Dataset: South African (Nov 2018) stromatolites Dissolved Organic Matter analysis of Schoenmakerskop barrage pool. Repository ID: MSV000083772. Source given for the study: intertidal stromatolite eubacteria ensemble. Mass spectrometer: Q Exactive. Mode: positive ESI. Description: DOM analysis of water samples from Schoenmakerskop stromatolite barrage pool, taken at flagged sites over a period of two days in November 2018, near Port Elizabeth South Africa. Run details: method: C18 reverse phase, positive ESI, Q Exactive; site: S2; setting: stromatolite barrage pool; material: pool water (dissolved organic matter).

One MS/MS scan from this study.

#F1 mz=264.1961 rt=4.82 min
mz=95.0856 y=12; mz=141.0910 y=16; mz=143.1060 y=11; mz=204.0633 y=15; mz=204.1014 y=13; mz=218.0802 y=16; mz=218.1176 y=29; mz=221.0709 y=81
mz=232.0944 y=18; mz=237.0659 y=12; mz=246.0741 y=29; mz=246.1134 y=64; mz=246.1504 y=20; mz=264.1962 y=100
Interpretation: Ion formula probably C16H26NO2+. This scan alone may not settle the call.
